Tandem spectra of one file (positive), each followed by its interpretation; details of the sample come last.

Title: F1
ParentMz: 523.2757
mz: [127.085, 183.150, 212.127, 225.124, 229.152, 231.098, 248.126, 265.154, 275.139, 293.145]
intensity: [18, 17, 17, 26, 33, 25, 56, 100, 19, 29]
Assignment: Low-mass fragments fit 127.085 C6H11N2O+. Retention 3.7 min.

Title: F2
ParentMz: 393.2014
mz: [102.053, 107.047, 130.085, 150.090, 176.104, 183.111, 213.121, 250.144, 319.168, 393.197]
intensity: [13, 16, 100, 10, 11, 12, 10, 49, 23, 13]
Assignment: C20H29N2O6+; most likely C20H28N2O6 as [M+H]+. No structure assigned. Class: Carboxylic acids and derivatives. (p = 0.89). Retention 3.8 min.
Fragment ions: m/z 102.053 C4H8NO2+; m/z 130.085 C6H12NO2+; m/z 150.090 C9H12NO+; m/z 183.111 C9H15N2O2+; m/z 213.121 C10H17N2O3+; m/z 250.144 C17H18N2+•; m/z 393.197 C20H29N2O6+ (precursor)

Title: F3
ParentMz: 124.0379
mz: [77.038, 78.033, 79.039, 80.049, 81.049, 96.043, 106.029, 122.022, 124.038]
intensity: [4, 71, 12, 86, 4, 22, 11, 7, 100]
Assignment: Mass differences fit CO to 96.043, CO2 to 80.049, CH2O2 to 78.033. Low-mass fragments fit 80.049 C5H6N+, 78.033 C5H4N+, 77.038 C6H5+. Retention 0.3 min.

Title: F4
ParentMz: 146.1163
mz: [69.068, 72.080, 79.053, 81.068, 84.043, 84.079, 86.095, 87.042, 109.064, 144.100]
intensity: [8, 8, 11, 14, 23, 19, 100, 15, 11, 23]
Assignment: Mass differences fit C3H9N to 87.042, C2H4O2 to 86.095. Low-mass fragments fit 86.095 C5H12N+, 72.080 C4H10N+. Commonly read as 86.095 (leucine or isoleucine immonium), though other structures fit. Retention 0.3 min.

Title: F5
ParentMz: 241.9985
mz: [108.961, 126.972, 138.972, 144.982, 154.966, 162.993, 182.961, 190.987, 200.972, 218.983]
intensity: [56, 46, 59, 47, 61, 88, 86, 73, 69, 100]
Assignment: Likely inorganic or metal-containing ion. (p = 0.80). Retention 0.2 min.

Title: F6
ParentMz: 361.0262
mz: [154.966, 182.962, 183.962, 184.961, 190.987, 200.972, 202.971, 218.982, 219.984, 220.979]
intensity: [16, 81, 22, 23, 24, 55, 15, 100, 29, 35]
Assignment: Likely inorganic or metal-containing ion. (p = 0.80). Retention 0.2 min.

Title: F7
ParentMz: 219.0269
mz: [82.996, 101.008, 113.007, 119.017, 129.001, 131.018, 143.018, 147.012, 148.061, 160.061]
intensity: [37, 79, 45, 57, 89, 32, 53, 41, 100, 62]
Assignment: No confident match or formula. Retention 0.2 min.

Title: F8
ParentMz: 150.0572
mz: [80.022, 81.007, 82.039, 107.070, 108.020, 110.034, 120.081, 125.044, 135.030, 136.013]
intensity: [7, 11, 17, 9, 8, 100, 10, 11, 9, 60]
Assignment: Best ion formula, uncertain: C5H12NO2S+. Much of the strong signal is not assigned to this ion. Retention 0.3 min.

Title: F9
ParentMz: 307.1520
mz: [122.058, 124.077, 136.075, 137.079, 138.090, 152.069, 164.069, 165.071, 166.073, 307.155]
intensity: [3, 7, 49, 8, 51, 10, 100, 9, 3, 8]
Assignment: Best ion formula, uncertain: C15H24NaO5+. This ion alone may not settle the call. Retention 3.8 min.

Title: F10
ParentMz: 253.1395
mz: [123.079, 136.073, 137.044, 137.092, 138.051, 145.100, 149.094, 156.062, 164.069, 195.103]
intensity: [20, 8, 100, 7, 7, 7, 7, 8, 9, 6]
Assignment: Low-mass fragments fit 137.044 C5H5N4O+. Retention 0.4 min.

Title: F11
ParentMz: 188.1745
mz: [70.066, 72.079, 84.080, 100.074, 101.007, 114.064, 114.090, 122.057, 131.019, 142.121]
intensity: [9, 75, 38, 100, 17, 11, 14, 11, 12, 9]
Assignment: Tentatively N1-Acetylspermidine, CC(=O)NCCCNCCCCN or a related isomer (C9H21N3O, [M+H]+). A better scan would help confirm this. (p = 0.55). Retention 0.2 min.
Ranked candidates for C9H21N3O [M+H]+: N1-Acetylspermidine, CC(=O)NCCCNCCCCN, p=0.10; something else, p=0.90
Fragment ions: m/z 72.079 C4H10N+; m/z 84.080 C5H10N+; m/z 100.074 C5H10NO+ loss of C4H12N2; m/z 114.090 C6H12NO+ loss of C3H10N2; m/z 142.121 C8H16NO+ loss of CH6N2

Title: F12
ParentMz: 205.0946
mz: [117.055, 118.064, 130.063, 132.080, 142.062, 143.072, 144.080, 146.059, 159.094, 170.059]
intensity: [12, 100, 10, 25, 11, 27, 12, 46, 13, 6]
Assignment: Low-mass fragments fit 144.080 C10H10N+, 132.080 C9H10N+, 118.064 C8H8N+. Retention 1.0 min.

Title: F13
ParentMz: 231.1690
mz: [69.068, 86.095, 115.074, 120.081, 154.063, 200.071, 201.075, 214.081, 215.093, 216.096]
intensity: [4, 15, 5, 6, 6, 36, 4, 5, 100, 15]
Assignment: The ion is C11H23N2O3+. A better scan would help confirm this. Much of the strong signal is not assigned to this ion. Retention 0.8 min.

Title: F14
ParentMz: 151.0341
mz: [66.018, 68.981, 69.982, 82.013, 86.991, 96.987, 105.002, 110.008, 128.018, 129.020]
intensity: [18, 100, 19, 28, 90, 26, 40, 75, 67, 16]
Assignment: Probably not a sample metabolite as such: magnesium adduct ion, MgC5H7N2O2+. (p = 0.53). Retention 0.2 min.

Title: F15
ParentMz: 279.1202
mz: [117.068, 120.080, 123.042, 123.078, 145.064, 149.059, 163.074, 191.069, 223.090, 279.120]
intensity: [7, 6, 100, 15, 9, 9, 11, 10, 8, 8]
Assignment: Best ion formula, uncertain: C13H20NaO5+. This ion alone may not settle the call. (p = 0.75). Retention 3.4 min.
Fragment ions: m/z 145.064 C10H9O+; m/z 149.059 C9H9O2+; m/z 163.074 C10H11O2+; m/z 191.069 C11H11O3+ loss of C2H9NaO2; m/z 279.120 C13H20NaO5+ (precursor)

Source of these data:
Source given for the study: Homo sapiens
Instrument: maXis
Method: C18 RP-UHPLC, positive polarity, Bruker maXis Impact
Extract: ethanol
Data set: CIAO C18-LC-MS/MS Positive Polarity
Tags: fecal, plasma, food
